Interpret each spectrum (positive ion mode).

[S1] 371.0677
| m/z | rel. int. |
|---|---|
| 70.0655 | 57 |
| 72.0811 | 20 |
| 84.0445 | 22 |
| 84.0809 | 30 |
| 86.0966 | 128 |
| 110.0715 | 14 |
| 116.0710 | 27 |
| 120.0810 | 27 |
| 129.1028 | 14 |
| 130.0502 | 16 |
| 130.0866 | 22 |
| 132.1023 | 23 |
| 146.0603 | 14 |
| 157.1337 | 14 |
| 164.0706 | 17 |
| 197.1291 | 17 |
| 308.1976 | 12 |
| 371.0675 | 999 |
Tentative formulas, best first: C15H17Cl2N4O3+ (score 0.15, explains 89%). Fragments with one fitting formula: 157.1337 C8H17N2O+, 132.1023 C6H14NO2+, 130.0866 C6H12NO2+, 130.0502 C5H8NO3+, 129.1028 C6H13N2O+, 120.0810 C8H10N+, 116.0710 C5H10NO2+, 110.0715 C5H8N3+, 86.0966 C5H12N+, 84.0809 C5H10N+, 84.0445 C4H6NO+, 72.0811 C4H10N+, 70.0655 C4H8N+. Possible markers: 120.0810 (phenylalanine immonium), 86.0966 (leucine or isoleucine immonium), 84.0809 (lysine or pipecolate immonium). RT 2.6 min.

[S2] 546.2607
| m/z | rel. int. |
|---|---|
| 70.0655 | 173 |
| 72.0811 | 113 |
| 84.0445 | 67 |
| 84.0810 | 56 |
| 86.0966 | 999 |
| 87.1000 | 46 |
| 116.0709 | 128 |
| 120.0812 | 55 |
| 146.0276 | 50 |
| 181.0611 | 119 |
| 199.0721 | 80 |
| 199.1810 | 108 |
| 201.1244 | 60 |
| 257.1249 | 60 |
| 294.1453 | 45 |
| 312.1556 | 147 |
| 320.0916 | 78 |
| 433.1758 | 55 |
Tentative formulas, best first: C31H36N3O6+ (score 0.39, explains 86%). Fragments with one fitting formula: 120.0812 C8H10N+, 116.0709 C5H10NO2+, 86.0966 C5H12N+, 84.0810 C5H10N+, 84.0445 C4H6NO+, 72.0811 C4H10N+, 70.0655 C4H8N+. Possible markers: 86.0966 (leucine or isoleucine immonium), 70.0655 (proline immonium). RT 2.7 min.

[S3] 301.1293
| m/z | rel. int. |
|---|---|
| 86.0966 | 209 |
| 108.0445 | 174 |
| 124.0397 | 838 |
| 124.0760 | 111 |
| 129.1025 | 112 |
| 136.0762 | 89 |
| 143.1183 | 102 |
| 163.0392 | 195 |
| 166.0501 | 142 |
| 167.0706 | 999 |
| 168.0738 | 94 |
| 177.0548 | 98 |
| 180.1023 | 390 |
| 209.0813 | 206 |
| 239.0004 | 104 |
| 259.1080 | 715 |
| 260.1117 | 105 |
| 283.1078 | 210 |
Tentative formulas, best first: C15H17N4O3+ (score 0.08, explains 80%). Fragments with one fitting formula: 143.1183 C7H15N2O+, 136.0762 C8H10NO+, 129.1025 C6H13N2O+, 124.0760 C7H10NO+, 124.0397 C6H6NO2+, 108.0445 C6H6NO+, 86.0966 C5H12N+. Possible markers: 86.0966 (leucine or isoleucine immonium). RT 2.7 min.

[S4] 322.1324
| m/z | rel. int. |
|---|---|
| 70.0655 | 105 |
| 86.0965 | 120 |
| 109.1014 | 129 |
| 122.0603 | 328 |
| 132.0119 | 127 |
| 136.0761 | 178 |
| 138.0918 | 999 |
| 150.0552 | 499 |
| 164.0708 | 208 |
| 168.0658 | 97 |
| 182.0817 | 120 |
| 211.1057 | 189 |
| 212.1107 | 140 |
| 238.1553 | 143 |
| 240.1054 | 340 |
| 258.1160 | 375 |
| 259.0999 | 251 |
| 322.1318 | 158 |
Ion C13H24NO6S+, likely [M+H]+ of C13H23NO6S; structure open. Likely class: Carboxylic acids and derivatives. A better scan would help confirm this. RT 2.6 min.
Assigned peaks: 70.0655 = C4H8N+; 86.0965 = C5H12N+; 109.1014 = C8H13+; 122.0603 = C7H8NO+; 132.0119 = C4H6NO2S+; 136.0761 = C8H10NO+; 138.0918 = C8H12NO+; 150.0552 = C8H8NO2+; 164.0708 = C9H10NO2+; 168.0658 = C8H10NO3+; 182.0817 = C9H12NO3+; 212.1107 = C11H18NOS+; 240.1054 = C12H18NO2S+ loss of CH6O4; 258.1160 = C12H20NO3S+ loss of CH2O2 + H2O; 259.0999 = C12H19O4S+ loss of CH5NO2; 322.1318 = C13H24NO6S+ precursor

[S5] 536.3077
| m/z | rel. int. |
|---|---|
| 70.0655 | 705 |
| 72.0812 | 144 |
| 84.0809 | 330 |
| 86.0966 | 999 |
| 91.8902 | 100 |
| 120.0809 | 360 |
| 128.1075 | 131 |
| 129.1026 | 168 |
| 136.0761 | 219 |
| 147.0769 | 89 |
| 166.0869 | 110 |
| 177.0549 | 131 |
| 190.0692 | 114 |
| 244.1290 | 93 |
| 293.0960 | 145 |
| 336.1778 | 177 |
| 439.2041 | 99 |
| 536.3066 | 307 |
Ion formula probably C26H42N5O7+. The call may need more than this one scan. RT 2.7 min.
Possible structures for C26H41N5O7 [M+H]+ (probability): CCC(C)C(N)C(=O)NC(CCC(=O)O)C(=O)NC(CCCCN)C(=O)NC(Cc1ccccc1)C(=O)O (in silico): 0.12; not listed: 0.88
Assigned peaks: 70.0655 = C4H8N+; 72.0812 = C4H10N+; 84.0809 = C5H10N+; 86.0966 = C5H12N+; 120.0809 = C8H10N+; 128.1075 = C7H14NO+; 129.1026 = C6H13N2O+; 136.0761 = C8H10NO+; 147.0769 = C5H11N2O3+; 166.0869 = C9H12NO2+; 177.0549 = C10H9O3+; 244.1290 = C10H18N3O4+; 293.0960 = C22H13O+; 336.1778 = C13H26N3O7+; 536.3066 = C26H42N5O7+ precursor

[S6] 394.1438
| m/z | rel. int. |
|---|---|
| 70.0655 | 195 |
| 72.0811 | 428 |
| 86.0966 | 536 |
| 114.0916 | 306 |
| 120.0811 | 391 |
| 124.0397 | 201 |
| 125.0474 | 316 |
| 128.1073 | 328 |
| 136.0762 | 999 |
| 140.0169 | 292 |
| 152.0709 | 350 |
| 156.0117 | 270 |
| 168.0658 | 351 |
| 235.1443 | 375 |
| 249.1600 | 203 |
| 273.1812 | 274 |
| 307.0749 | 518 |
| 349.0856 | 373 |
Ion formula probably C18H24N3O5S+. Another ion of the same compound would help confirm this. RT 2.6 min.
Assigned peaks: 70.0655 = C4H8N+; 72.0811 = C4H10N+; 86.0966 = C5H12N+; 114.0916 = C6H12NO+; 120.0811 = C8H10N+; 124.0397 = C6H6NO2+; 125.0474 = C6H7NO2+•; 128.1073 = C7H14NO+; 136.0762 = C8H10NO+; 140.0169 = C6H6NOS+; 152.0709 = C8H10NO2+; 156.0117 = C6H6NO2S+; 168.0658 = C8H10NO3+; 235.1443 = C13H19N2O2+; 249.1600 = C14H21N2O2+; 307.0749 = C14H15N2O4S+ loss of C4H9NO; 349.0856 = C16H17N2O5S+ loss of C2H7N

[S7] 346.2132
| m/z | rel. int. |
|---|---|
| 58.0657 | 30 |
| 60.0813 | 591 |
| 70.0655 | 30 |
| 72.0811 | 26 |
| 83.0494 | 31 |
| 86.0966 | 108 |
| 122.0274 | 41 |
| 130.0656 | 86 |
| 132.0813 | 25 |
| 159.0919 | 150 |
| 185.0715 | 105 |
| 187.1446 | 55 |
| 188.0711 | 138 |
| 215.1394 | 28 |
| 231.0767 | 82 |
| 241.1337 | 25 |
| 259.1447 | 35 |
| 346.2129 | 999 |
Ion C19H28N3O3+, likely [M]+ of C19H28N3O3; structure open. Likely class: Carboxylic acids and derivatives. RT 2.6 min.
Possible structures for C19H28N3O3 [M]+ (probability): CC(C)C(C(=O)NC(Cc1c[nH]c2ccccc12)C(=O)O)[N+](C)(C)C (in silico): 0.15; not listed: 0.85
Assigned peaks: 58.0657 = C3H8N+; 60.0813 = C3H10N+; 70.0655 = C4H8N+; 72.0811 = C4H10N+; 83.0494 = C5H7O+; 86.0966 = C5H12N+; 130.0656 = C9H8N+; 132.0813 = C9H10N+; 159.0919 = C10H11N2+; 185.0715 = C11H9N2O+; 187.1446 = C9H19N2O2+; 188.0711 = C11H10NO2+; 215.1394 = C10H19N2O3+; 231.0767 = C12H11N2O3+; 241.1337 = C15H17N2O+; 259.1447 = C15H19N2O2+ loss of C4H9NO; 346.2129 = C19H28N3O3+ precursor

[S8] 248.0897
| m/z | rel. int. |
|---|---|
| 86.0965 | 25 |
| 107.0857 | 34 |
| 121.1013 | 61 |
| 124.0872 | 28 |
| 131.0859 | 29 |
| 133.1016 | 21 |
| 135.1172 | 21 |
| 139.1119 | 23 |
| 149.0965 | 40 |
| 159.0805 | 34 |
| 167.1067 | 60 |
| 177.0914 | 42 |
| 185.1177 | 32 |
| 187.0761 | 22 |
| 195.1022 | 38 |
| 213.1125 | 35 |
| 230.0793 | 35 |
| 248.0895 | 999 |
Ion formula probably C11H15NNaO4+. RT 2.6 min.
Assigned peaks: 86.0965 = C5H12N+; 107.0857 = C8H11+; 121.1013 = C9H13+; 131.0859 = C10H11+; 133.1016 = C10H13+; 135.1172 = C10H15+; 139.1119 = C9H15O+; 149.0965 = C10H13O+ loss of CH2NNaO3; 159.0805 = C11H11O+ loss of H4NNaO3; 167.1067 = C10H15O2+ loss of CNNaO2; 177.0914 = C11H13O2+ loss of H2NNaO2; 195.1022 = C11H15O3+ loss of NNaO; 230.0793 = C11H13NNaO3+ loss of H2O; 248.0895 = C11H15NNaO4+ precursor

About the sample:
Source: Homo sapiens
Instrument: Q Exactive
Preparation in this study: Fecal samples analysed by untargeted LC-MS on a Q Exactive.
Material: feces
Clinical group: inflammatory bowel disease
Study: IBD Stool Samples Metabolomics
Keywords: metabolomics, LCMS, Untargeted Metabolomics, Stool
Accession: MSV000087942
